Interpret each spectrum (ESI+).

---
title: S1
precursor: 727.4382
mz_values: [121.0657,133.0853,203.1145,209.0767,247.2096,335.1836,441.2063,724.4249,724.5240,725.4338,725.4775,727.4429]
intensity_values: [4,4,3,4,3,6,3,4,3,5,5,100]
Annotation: Best ion formula, uncertain: C40H64NaO10+. Retention time: 7.0 min.

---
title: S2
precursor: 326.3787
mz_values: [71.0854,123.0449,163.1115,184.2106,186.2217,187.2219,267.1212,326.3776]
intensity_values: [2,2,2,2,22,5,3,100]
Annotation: Didecyl-dimethylammonium, CCCCCCCCCC[N+](C)(C)CCCCCCCCCC or a close isomer (C22H48N, [M]+). This scan alone may not settle the call. Confidence 0.92. Retention time: 7.5 min.
Peak assignments: 71.0854: C5H11+ | 186.2217: C12H28N+ | 326.3776: precursor
Chance of each structure for C22H48N [M]+: Didecyl-dimethylammonium, CCCCCCCCCC[N+](C)(C)CCCCCCCCCC (0.35) | other (0.65)

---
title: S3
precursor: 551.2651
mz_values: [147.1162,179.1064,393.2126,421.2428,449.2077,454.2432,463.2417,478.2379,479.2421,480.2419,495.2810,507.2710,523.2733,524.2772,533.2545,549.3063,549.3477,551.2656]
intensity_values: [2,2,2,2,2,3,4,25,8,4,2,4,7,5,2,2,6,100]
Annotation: Best ion formula, uncertain: C33H35N4O4+. Confidence 0.66. Retention time: 7.7 min.
Peak assignments: 147.1162: C11H15+ | 179.1064: C11H15O2+ | 463.2417: C31H31N2O2+ loss of C2H4N2O2 | 478.2379: C32H32NO3+ loss of CH3N3O | 523.2733: C32H35N4O3+ loss of CO | 533.2545: C33H33N4O3+ loss of H2O | 551.2656: precursor
Chance of each structure for C33H34N4O4 [M+H]+: C=Cc1c2[nH]c(c1C)C=C1NC(=C3c4[nH]c(c(C)c4C(=O)C3C(=O)O)C=c3[nH]c(c(C=O)c3CC)=C2)C(CC)C1C (0.31) | other (0.69)

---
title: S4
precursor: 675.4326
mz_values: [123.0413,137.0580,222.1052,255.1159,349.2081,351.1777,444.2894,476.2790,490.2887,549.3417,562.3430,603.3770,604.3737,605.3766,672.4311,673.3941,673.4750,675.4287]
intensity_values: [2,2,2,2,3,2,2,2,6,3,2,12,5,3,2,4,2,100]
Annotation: C34H60N4NaO8+; most likely C34H60N4O8 as [M+Na]+. No structure assigned. Likely class: Peptidomimetics. This scan alone may not settle the call. Confidence 0.90. Retention time: 7.7 min.
Peak assignments: 137.0580: C6H10NaO2+ | 222.1052: C16H14O+• | 476.2790: C25H38N3O6+ | 562.3430: C28H49N3NaO7+ | 675.4287: precursor
Chance of each structure for C34H60N4O8 [M+Na]+: CC(C)CC1NC(=O)C(C(C)C)NC(=O)C(C(C)C)OC(=O)C(CC(C)C)N(C)C(=O)C(C(C)C)NC(=O)C(CC(C)C)OC1=O (0.05) | Sporidesmolide II, CCC(C)C1N=C(O)C(C(C)C)OC(=O)C(CC(C)C)N(C)C(=O)C(C(C)C)N=C(O)C(C(C)C)OC(=O)C(CC(C)C)N=C1O (0.04) | CC(C)CC1C(=O)OC(C(C)C)C(=O)NC(C(C)C)C(=O)N(C)C(CC(C)C)C(=O)OC(C(C)C)C(=O)NC(C(C)C)C(=O)N1C (in silico) (0.03) | other (0.88)

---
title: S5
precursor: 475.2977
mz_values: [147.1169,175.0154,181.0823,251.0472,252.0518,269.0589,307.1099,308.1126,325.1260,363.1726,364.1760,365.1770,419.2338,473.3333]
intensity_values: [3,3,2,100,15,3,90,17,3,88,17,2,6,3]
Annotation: C28H44O4P+; most likely C28H43O4P as [M+H]+. No structure assigned. Likely class: Organic phosphoric acids and derivatives. Confidence 0.89. Retention time: 8.0 min.
Peak assignments: 251.0472: C12H12O4P+ | 307.1099: C16H20O4P+ | 363.1726: C20H28O4P+ | 419.2338: C24H36O4P+ loss of C4H8
Chance of each structure for C28H43O4P [M+H]+: bis(2,4-ditert-butylphenyl) hydrogen phosphate, CC(C)(C)c1ccc(OP(=O)(O)Oc2ccc(C(C)(C)C)cc2C(C)(C)C)c(C(C)(C)C)c1 (0.30) | bis(2,6-ditert-butylphenyl) hydrogen phosphate, CC(C)(C)c1cccc(C(C)(C)C)c1OP(=O)(O)Oc1c(C(C)(C)C)cccc1C(C)(C)C (0.07) | CC(C)(C)CC(C)(C)c1ccc(OP(=O)(O)Oc2ccc(C(C)(C)CC(C)(C)C)cc2)cc1 (0.04) | bis(3,5-ditert-butylphenyl) hydrogen phosphate, CC(C)(C)c1cc(OP(=O)(O)Oc2cc(C(C)(C)C)cc(C(C)(C)C)c2)cc(C(C)(C)C)c1 (0.03) | other (0.56)

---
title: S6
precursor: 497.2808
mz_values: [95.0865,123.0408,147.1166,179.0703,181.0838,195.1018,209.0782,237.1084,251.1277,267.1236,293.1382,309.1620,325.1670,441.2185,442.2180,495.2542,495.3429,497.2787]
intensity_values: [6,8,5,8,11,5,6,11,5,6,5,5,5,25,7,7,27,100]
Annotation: Best ion formula, uncertain: C24H41N4O5S+. This scan alone may not settle the call. Confidence 0.69. Retention time: 8.0 min.
Peak assignments: 95.0865: C7H11+ | 123.0408: C2H7N2O4+ | 147.1166: C11H15+ | 179.0703: C10H11O3+ | 181.0838: C8H11N3O2+• | 195.1018: C11H15O3+ | 209.0782: C9H11N3O3+• | 293.1382: C16H21O5+ | 309.1620: C16H25N2O2S+ | 441.2185: C20H33N4O5S+ loss of C4H8 | 497.2787: precursor

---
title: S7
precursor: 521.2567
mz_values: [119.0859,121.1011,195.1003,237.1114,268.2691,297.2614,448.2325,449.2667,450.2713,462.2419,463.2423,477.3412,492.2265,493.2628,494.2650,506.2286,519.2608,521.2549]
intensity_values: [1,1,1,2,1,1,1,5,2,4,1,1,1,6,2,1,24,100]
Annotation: Mass differences fit CO to 493.2628. Low-mass fragments fit 119.0859 C9H11+. Formula: undetermined. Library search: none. Retention time: 8.1 min.

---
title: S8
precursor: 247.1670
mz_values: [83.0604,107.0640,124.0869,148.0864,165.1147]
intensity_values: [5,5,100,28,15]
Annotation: Best ion formula, uncertain: C12H19N6+. Confidence 0.74. Retention time: 8.3 min.
Peak assignments: 83.0604: C4H7N2+ | 124.0869: C6H10N3+ | 148.0864: C8H10N3+ loss of C4H9N3 | 165.1147: C8H13N4+ loss of C4H6N2

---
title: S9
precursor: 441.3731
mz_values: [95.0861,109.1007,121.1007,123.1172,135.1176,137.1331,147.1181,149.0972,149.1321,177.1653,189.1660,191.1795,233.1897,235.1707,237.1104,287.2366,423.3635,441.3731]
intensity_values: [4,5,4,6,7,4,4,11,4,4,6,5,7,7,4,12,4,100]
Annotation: The ion is C30H49O2+. This scan alone may not settle the call. Confidence 0.97. Retention time: 8.8 min.
Peak assignments: 95.0861: C7H11+ | 109.1007: C8H13+ | 121.1007: C9H13+ | 123.1172: C9H15+ | 135.1176: C10H15+ | 137.1331: C10H17+ | 147.1181: C11H15+ | 149.0972: C10H13O+ | 149.1321: C11H17+ | 191.1795: C14H23+ | 233.1897: C16H25O+ | 235.1707: C15H23O2+ | 287.2366: C20H31O+ | 423.3635: C30H47O+ loss of H2O | 441.3731: precursor
Chance of each structure for C30H48O2 [M+H]+: 11-oxo-alpha-amyrin, CC1CCC2(C)CCC3(C)C(=CC(=O)C4C5(C)CCC(O)C(C)(C)C5CCC43C)C2C1C (0.20) | Roburic acid, C=C(C)C1CCC2(C)C(CC=C3C4C(C)C(C)CCC4(C)CCC32C)C1(C)CCC(=O)O (0.03) | other (0.77)

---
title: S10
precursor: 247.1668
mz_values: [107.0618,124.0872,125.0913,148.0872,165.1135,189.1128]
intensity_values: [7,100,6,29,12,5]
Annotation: Best ion formula, uncertain: C12H19N6+. Confidence 0.74. Retention time: 8.9 min.
Peak assignments: 124.0872: C6H10N3+ | 148.0872: C8H10N3+ loss of C4H9N3 | 165.1135: C8H13N4+ loss of C4H6N2 | 189.1128: C10H13N4+ loss of C2H6N2

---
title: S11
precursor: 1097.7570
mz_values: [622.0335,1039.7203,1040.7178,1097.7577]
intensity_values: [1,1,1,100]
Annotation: Best ion formula, uncertain: C57H102N8NaO11+. Another ion of the same compound would help confirm this. Retention time: 8.9 min.

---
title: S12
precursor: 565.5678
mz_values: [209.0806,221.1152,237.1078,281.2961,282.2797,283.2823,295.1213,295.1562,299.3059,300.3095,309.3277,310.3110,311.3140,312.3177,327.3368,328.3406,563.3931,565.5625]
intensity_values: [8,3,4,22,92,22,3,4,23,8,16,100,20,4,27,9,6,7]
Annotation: Likely N-[2-(hexadecanoylamino)ethyl]octadecanamide, CCCCCCCCCCCCCCCCCC(=O)NCCNC(=O)CCCCCCCCCCCCCCC or a close isomer (C36H72N2O2, [M+H]+). Confidence 0.72. Retention time: 9.2 min.
Peak assignments: 281.2961: C18H37N2+ | 282.2797: C18H36NO+ | 299.3059: C18H39N2O+ | 309.3277: C20H41N2+ | 310.3110: C20H40NO+ | 327.3368: C20H43N2O+ | 565.5625: precursor
Chance of each structure for C36H72N2O2 [M+H]+: N-[2-(hexadecanoylamino)ethyl]octadecanamide, CCCCCCCCCCCCCCCCCC(=O)NCCNC(=O)CCCCCCCCCCCCCCC (0.72) | other (0.28)

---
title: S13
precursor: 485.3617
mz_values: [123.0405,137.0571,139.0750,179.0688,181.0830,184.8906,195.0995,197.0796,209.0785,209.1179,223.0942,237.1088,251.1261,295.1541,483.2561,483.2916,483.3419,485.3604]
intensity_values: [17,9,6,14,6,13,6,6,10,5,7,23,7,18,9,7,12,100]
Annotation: Best ion formula, uncertain: C29H50NaO4+. Another ion of the same compound would help confirm this. Confidence 0.87. Retention time: 9.3 min.
Peak assignments: 137.0571: C6H10NaO2+ | 139.0750: C8H11O2+ | 179.0688: C8H12NaO3+ | 181.0830: C8H14NaO3+ | 195.0995: C9H16NaO3+ | 209.0785: C9H14NaO4+ | 209.1179: C12H17O3+ | 223.0942: C10H16NaO4+ | 237.1088: C11H18NaO4+ | 485.3604: precursor

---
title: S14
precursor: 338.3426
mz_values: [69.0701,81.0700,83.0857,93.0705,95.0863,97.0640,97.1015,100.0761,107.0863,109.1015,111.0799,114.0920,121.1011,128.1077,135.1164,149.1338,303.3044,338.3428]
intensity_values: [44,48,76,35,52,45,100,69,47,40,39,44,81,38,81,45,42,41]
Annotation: C22H44NO+; most likely C22H43NO as [M+H]+. No structure assigned. Confidence 0.96. Retention time: 9.6 min.
Peak assignments: 69.0701: C5H9+ | 81.0700: C6H9+ | 83.0857: C6H11+ | 93.0705: C7H9+ | 95.0863: C7H11+ | 97.0640: C6H9O+ | 97.1015: C7H13+ | 100.0761: C5H10NO+ | 107.0863: C8H11+ | 109.1015: C8H13+ | 111.0799: C7H11O+ | 114.0920: C6H12NO+ | 121.1011: C9H13+ | 128.1077: C7H14NO+ | 135.1164: C10H15+ | 303.3044: C22H39+ loss of H2O + NH3 | 338.3428: precursor

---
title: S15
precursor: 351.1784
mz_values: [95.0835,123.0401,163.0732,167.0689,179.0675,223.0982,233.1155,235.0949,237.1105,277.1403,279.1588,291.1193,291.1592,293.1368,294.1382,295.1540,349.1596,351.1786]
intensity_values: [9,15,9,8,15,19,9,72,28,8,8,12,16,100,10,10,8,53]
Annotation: C17H28NaO6+; most likely C17H28O6 as [M+Na]+. No structure assigned. Confidence 0.81. Retention time: 9.6 min.
Peak assignments: 163.0732: C8H12NaO2+ | 167.0689: C7H12NaO3+ | 179.0675: C8H12NaO3+ | 223.0982: C12H15O4+ | 233.1155: C12H18NaO3+ | 235.0949: C11H16NaO4+ | 277.1403: C14H22NaO4+ loss of C3H6O2 | 291.1193: C14H20NaO5+ loss of C3H8O | 291.1592: C17H23O4+ loss of H5NaO2 | 351.1786: precursor

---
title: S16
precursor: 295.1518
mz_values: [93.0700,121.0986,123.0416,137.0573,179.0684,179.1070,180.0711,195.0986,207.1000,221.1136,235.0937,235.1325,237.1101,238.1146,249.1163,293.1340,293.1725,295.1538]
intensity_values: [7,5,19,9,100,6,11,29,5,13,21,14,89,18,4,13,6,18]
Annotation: Best ion formula, uncertain: C14H24NaO5+. Confidence 0.80. Retention time: 9.8 min.
Peak assignments: 93.0700: C7H9+ | 123.0416: C5H8NaO2+ | 137.0573: C6H10NaO2+ | 179.0684: C8H12NaO3+ | 179.1070: C11H15O2+ | 195.0986: C9H16NaO3+ | 207.1000: C10H16NaO3+ loss of C4H8O2 | 221.1136: C11H18NaO3+ loss of C3H6O2 | 235.0937: C11H16NaO4+ loss of C3H8O | 235.1325: C14H19O3+ loss of H5NaO2 | 237.1101: C11H18NaO4+ loss of C3H6O | 295.1538: precursor
Chance of each structure for C14H24O5 [M+Na]+: 1,2-bis[(4S)-2,2-dimethyl-1,3-dioxolan-4-yl]but-3-en-2-ol, C=CC(O)(CC1COC(C)(C)O1)C1COC(C)(C)O1 (0.16) | other (0.84)

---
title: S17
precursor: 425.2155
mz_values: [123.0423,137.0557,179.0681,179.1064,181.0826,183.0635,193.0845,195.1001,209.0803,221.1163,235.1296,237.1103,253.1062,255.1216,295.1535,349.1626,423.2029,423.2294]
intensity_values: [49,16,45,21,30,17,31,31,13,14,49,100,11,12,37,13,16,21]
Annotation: C20H34NaO8+; most likely C20H34O8 as [M+Na]+. No structure assigned. Confidence 0.89. Retention time: 10.2 min.
Peak assignments: 123.0423: C5H8NaO2+ | 179.0681: C8H12NaO3+ | 179.1064: C11H15O2+ | 181.0826: C8H14NaO3+ | 183.0635: C7H12NaO4+ | 193.0845: C9H14NaO3+ | 195.1001: C9H16NaO3+ | 209.0803: C11H13O4+ | 235.1296: C12H20NaO3+ | 237.1103: C11H18NaO4+

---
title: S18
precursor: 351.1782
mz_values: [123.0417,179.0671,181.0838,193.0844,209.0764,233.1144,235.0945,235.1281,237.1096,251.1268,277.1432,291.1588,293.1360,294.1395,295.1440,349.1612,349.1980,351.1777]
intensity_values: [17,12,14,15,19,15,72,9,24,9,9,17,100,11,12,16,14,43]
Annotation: C17H28NaO6+; most likely C17H28O6 as [M+Na]+. No structure assigned. Confidence 0.83. Retention time: 10.2 min.
Peak assignments: 123.0417: C5H8NaO2+ | 179.0671: C8H12NaO3+ | 181.0838: C8H14NaO3+ | 193.0844: C9H14NaO3+ | 233.1144: C12H18NaO3+ | 235.0945: C11H16NaO4+ | 237.1096: C11H18NaO4+ | 293.1360: C14H22NaO5+ loss of C3H6O | 351.1777: precursor

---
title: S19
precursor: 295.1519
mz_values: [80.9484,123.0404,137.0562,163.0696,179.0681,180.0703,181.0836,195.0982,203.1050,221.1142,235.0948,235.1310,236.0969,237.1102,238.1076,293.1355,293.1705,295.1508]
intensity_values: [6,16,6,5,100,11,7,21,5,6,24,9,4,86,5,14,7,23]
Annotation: Best ion formula, uncertain: C14H24NaO5+. Confidence 0.80. Retention time: 10.3 min.
Peak assignments: 137.0562: C6H10NaO2+ | 179.0681: C8H12NaO3+ | 181.0836: C8H14NaO3+ | 195.0982: C9H16NaO3+ | 203.1050: C11H16NaO2+ loss of C3H8O3 | 221.1142: C11H18NaO3+ loss of C3H6O2 | 235.0948: C11H16NaO4+ loss of C3H8O | 235.1310: C12H20NaO3+ loss of C2H4O2 | 237.1102: C11H18NaO4+ loss of C3H6O | 295.1508: precursor
Chance of each structure for C14H24O5 [M+Na]+: 1,2-bis[(4S)-2,2-dimethyl-1,3-dioxolan-4-yl]but-3-en-2-ol, C=CC(O)(CC1COC(C)(C)O1)C1COC(C)(C)O1 (0.16) | other (0.84)

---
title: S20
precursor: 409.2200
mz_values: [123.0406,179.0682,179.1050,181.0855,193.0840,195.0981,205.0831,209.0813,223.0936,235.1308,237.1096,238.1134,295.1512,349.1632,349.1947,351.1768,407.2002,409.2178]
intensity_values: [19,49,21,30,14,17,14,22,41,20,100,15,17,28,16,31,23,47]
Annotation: Best ion formula, uncertain: C20H34NaO7+. The call may need more than this one scan. Confidence 0.70. Retention time: 10.7 min.
Peak assignments: 123.0406: C5H8NaO2+ | 179.0682: C8H12NaO3+ | 179.1050: C9H16NaO2+ | 181.0855: C10H13O3+ | 193.0840: C9H14NaO3+ | 195.0981: C9H16NaO3+ | 205.0831: C10H14NaO3+ | 209.0813: C11H13O4+ | 223.0936: C10H16NaO4+ | 235.1308: C12H20NaO3+ | 237.1096: C11H18NaO4+ | 295.1512: C14H24NaO5+ | 349.1632: C17H26NaO6+ loss of C3H8O | 351.1768: C17H28NaO6+ loss of C3H6O | 409.2178: precursor

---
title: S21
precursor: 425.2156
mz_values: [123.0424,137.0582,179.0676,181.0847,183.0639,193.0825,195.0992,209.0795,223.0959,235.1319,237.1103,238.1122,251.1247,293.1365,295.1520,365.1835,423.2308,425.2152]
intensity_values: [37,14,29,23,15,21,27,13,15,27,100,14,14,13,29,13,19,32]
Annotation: C20H34NaO8+; most likely C20H34O8 as [M+Na]+. No structure assigned. Confidence 0.89. Retention time: 10.8 min.
Peak assignments: 123.0424: C5H8NaO2+ | 137.0582: C6H10NaO2+ | 179.0676: C8H12NaO3+ | 193.0825: C9H14NaO3+ | 195.0992: C9H16NaO3+ | 237.1103: C11H18NaO4+ | 251.1247: C12H20NaO4+ | 293.1365: C14H22NaO5+ | 425.2152: precursor

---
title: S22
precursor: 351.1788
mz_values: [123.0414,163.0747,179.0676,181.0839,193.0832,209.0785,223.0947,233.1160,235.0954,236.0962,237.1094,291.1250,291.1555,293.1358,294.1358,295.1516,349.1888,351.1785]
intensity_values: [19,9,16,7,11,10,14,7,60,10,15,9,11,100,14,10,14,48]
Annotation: C17H28NaO6+; most likely C17H28O6 as [M+Na]+. No structure assigned. Confidence 0.83. Retention time: 10.8 min.
Peak assignments: 123.0414: C5H8NaO2+ | 163.0747: C10H11O2+ | 179.0676: C8H12NaO3+ | 181.0839: C8H14NaO3+ | 193.0832: C9H14NaO3+ | 209.0785: C9H14NaO4+ | 223.0947: C10H16NaO4+ | 235.0954: C11H16NaO4+ | 237.1094: C11H18NaO4+ | 291.1555: C15H24NaO4+ loss of C2H4O2 | 293.1358: C14H22NaO5+ loss of C3H6O | 295.1516: C14H24NaO5+ loss of C3H4O | 351.1785: precursor

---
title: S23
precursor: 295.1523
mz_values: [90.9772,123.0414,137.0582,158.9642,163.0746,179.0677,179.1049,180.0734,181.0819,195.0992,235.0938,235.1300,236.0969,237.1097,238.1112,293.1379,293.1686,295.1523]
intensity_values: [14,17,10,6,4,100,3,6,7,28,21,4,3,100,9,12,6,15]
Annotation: Best ion formula, uncertain: C14H24NaO5+. Confidence 0.80. Retention time: 10.8 min.
Peak assignments: 123.0414: C5H8NaO2+ | 137.0582: C6H10NaO2+ | 179.0677: C8H12NaO3+ | 195.0992: C9H16NaO3+ | 235.0938: C11H16NaO4+ loss of C3H8O | 237.1097: C11H18NaO4+ loss of C3H6O | 295.1523: precursor
Chance of each structure for C14H24O5 [M+Na]+: 1,2-bis[(4S)-2,2-dimethyl-1,3-dioxolan-4-yl]but-3-en-2-ol, C=CC(O)(CC1COC(C)(C)O1)C1COC(C)(C)O1 (0.16) | other (0.84)

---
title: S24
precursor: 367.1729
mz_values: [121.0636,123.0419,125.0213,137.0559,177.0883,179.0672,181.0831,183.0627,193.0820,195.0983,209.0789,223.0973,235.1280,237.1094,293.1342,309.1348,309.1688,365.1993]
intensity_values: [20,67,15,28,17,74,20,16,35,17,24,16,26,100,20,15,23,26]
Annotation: C17H28NaO7+; most likely C17H28O7 as [M+Na]+. No structure assigned. Confidence 0.82. Retention time: 10.9 min.
Peak assignments: 121.0636: C6H10NaO+ | 123.0419: C5H8NaO2+ | 125.0213: C4H6NaO3+ | 177.0883: C9H14NaO2+ | 179.0672: C8H12NaO3+ | 181.0831: C8H14NaO3+ | 183.0627: C7H12NaO4+ | 195.0983: C9H16NaO3+ | 209.0789: C9H14NaO4+ | 223.0973: C12H15O4+ | 237.1094: C11H18NaO4+ | 293.1342: C14H22NaO5+ loss of C3H6O2

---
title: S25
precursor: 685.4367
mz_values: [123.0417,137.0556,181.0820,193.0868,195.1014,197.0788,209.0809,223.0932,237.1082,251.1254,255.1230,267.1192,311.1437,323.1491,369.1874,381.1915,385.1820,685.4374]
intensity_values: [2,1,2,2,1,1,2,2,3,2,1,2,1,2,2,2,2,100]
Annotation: Best ion formula, uncertain: C42H63NaO4P+. Another ion of the same compound would help confirm this. Retention time: 11.0 min.

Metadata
Sample origin: Ceratotherium simum simum
Instrument: maXis
Preparation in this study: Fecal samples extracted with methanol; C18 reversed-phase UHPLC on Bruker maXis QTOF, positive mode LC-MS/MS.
Sample: extract: methanol; material: feces; method: C18 UHPLC, Bruker maXis QTOF, positive mode
Project: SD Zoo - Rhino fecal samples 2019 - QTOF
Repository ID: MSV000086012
